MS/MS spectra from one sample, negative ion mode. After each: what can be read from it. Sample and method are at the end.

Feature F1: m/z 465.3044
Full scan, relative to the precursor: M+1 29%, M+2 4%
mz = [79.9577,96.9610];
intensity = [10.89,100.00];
ion = ["","HO4S-"]
Which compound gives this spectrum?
[M-H]- of C27H46O4S; best candidate, uncertain: cholesterol sulfate, CC(C)CCCC(C)C1CCC2C3CC=C4CC(OS(=O)(=O)O)CCC4(C)C3CCC12C. tR 52 s. CE 53.
Structure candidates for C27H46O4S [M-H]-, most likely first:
- cholesterol sulfate, CC(C)CCCC(C)C1CCC2C3CC=C4CC(OS(=O)(=O)O)CCC4(C)C3CCC12C: 0.52
- none of these: 0.48

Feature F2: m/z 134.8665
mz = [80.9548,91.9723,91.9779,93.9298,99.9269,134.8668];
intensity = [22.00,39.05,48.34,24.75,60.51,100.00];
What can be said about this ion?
Reads as inorganic or metal-containing ion. The spectrum may be mixed. tR 38 s. CE 53.

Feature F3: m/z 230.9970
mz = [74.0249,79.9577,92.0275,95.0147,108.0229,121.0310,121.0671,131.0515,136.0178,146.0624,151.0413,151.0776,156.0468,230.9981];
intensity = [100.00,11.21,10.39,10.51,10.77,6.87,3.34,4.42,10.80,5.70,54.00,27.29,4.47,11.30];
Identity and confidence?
Tentative composition C8H7O6S-. The spectrum may be mixed. tR 117 s. CE 53.

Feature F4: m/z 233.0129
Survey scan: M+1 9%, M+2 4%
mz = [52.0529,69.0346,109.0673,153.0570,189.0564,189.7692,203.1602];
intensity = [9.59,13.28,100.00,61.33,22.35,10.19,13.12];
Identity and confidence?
Tentative composition C8H9O6S-. tR 79 s. CE 53.

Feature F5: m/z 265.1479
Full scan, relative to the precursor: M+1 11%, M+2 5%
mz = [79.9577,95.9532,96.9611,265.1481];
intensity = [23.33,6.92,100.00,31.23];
ion = ["","","HO4S-","C12H25O4S- (precursor)"]
Best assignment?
Likely Dodecyl sulfate, CCCCCCCCCCCCOS(=O)(=O)O or a close isomer (C12H26O4S, [M-H]-). tR 89 s. CE 53.
Structure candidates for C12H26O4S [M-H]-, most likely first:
- Dodecyl sulfate, CCCCCCCCCCCCOS(=O)(=O)O: 0.46
- none of these: 0.54

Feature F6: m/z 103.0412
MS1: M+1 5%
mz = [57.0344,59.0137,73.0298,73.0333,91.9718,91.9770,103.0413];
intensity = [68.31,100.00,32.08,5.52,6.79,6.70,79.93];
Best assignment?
Losses from the precursor: CH2O to 73.0298. tR 114 s. CE 53.

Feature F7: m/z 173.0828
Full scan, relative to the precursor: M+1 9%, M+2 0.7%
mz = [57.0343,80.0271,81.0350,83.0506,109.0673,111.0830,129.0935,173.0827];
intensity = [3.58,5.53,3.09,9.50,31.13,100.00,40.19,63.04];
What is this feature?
Losses from the precursor: CO2 to 129.0935, CH2O2 + H2O to 109.0673. tR 89 s. CE 53.

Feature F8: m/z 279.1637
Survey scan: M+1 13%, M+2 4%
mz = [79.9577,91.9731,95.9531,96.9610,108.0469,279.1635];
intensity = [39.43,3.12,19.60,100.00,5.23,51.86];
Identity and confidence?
Likely calcium adduct ion: CaC15H27O2-. tR 83 s. CE 53.

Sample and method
Species: Rattus norvegicus
Instrument: Thermo Q Exactive Orbitrap
Preparation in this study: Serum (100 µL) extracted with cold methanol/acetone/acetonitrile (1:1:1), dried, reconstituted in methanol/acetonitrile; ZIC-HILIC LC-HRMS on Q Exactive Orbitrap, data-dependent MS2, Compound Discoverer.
Study design: Untargeted serum metabolomics of rats tested the effect of chronic social isolation, a depression model, and of chronic fluoxetine treatment. Group-housed control and isolated rats received fluoxetine or saline vehicle for 3 weeks.
This injection: time: 3 weeks treatment; material: serum; treatment: vehicle (saline); health: chronic social isolation (depression model)
Project: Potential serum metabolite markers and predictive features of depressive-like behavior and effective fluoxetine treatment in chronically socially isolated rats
